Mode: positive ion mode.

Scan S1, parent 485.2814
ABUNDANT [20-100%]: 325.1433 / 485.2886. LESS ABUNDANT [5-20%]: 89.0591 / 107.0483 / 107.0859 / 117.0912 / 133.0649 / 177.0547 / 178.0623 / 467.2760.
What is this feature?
Low-mass fragments fit 117.0912 C6H13O2+, 107.0859 C8H11+, 89.0591 C4H9O2+. Eluted at 224 s.

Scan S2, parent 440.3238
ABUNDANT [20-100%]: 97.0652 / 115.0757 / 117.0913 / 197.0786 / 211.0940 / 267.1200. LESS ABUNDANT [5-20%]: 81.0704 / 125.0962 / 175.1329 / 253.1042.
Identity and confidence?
C21H46NO8+; most likely C21H42O8 as [M+NH4]+. No structure assigned. Eluted at 226 s.

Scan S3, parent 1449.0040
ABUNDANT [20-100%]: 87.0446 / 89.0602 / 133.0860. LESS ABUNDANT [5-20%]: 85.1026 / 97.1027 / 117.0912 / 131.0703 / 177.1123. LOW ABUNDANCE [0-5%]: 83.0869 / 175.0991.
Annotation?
Low-mass fragments fit 117.0912 C6H13O2+, 89.0602 C4H9O2+, 87.0446 C4H7O2+. Commonly read as 89.0602 (polyethylene glycol unit), though other structures fit. Eluted at 353 s.

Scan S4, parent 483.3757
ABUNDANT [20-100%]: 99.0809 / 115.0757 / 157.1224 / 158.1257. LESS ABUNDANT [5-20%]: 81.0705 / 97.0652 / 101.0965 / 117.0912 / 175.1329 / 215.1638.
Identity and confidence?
Low-mass fragments fit 117.0912 C6H13O2+, 115.0757 C6H11O2+, 101.0965 C6H13O+, 99.0809 C6H11O+, 81.0705 C6H9+. Eluted at 294 s.

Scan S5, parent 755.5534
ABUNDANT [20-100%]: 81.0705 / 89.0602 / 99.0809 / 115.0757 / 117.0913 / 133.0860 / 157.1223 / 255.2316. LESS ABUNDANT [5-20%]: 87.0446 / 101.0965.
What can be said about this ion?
Best ion formula, uncertain: C39H79O13+. Eluted at 334 s.
Chance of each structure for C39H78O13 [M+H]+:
C=CCOCC(C)OCC(C)OCC(C)OCC(C)OCC(C)OCC(C)OCC(C)OCC(C)OCC(C)OCC(C)OCC(C)OCC(C)O (in silico), p=0.12
other, p=0.88

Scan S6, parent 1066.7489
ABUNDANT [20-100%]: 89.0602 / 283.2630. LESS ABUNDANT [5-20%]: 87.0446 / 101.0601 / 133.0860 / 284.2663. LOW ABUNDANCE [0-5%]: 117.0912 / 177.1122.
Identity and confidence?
C52H108NO20+; most likely C52H104O20 as [M+NH4]+. No structure assigned. Eluted at 346 s.
Chance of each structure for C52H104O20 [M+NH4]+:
CCCCCCCCCCCCCCCC(=O)OCCOCCOCCOCCOCCOCCOCCOCCOCCOCCOCCOCCOCCOCCOCCOCCOCCOCCO (in silico), p=0.20
other, p=0.80

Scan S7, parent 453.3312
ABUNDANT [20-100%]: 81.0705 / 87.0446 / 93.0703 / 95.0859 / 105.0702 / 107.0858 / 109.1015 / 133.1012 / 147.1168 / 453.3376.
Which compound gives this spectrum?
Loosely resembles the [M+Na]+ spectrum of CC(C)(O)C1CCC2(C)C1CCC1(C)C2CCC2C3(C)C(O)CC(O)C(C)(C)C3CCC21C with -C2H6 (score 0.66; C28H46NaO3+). Low-mass fragments fit 109.1015 C8H13+, 107.0858 C8H11+, 95.0859 C7H11+, 87.0446 C4H7O2+, 81.0705 C6H9+. Eluted at 260 s.

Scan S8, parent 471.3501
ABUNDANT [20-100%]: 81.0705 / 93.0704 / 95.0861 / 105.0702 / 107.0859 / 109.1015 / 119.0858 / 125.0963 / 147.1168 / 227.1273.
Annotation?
C30H47O4+; most likely C30H46O4 as [M+H]+. No structure assigned. Eluted at 250 s.

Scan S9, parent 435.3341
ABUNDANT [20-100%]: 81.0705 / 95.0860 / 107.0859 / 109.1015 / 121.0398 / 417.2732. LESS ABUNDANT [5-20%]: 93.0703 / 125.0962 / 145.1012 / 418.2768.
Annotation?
Low-mass fragments fit 145.1012 C11H13+, 109.1015 C8H13+, 107.0859 C8H11+, 95.0860 C7H11+, 81.0705 C6H9+. Eluted at 291 s.

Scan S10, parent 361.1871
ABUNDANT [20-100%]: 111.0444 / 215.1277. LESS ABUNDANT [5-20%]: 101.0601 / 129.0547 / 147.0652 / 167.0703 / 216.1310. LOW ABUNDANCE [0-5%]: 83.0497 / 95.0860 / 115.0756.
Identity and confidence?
Best ion formula, uncertain: C17H29O8+. This scan alone may not settle the call. Eluted at 226 s.
Chance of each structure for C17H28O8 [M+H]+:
CC(C)(COC(=O)CCCCC(=O)O)COC(=O)CCCCC(=O)O, p=0.29
6-[5-(5-carboxypentanoyloxy)pentoxy]-6-oxohexanoic acid, O=C(O)CCCCC(=O)OCCCCCOC(=O)CCCCC(=O)O, p=0.06
6-[3-(5-carboxypentanoyloxy)pentoxy]-6-oxohexanoic acid, CCC(CCOC(=O)CCCCC(=O)O)OC(=O)CCCCC(=O)O, p=0.05
6-[2-(5-carboxypentanoyloxy)pentoxy]-6-oxohexanoic acid, CCCC(COC(=O)CCCCC(=O)O)OC(=O)CCCCC(=O)O, p=0.03
other, p=0.57

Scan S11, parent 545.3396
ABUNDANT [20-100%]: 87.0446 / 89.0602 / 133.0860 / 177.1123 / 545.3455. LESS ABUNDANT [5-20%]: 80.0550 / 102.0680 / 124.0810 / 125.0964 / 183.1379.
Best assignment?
Low-mass fragments fit 89.0602 C4H9O2+, 87.0446 C4H7O2+. Commonly read as 89.0602 (polyethylene glycol unit), though other structures fit. Eluted at 220 s.

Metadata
Listed for the study as a whole: Homo sapiens, environmental samples
MS platform: Orbitrap (Q-Exactive)
Preparation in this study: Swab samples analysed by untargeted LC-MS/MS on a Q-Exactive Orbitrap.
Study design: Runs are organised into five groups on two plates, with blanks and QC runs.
Material: swab
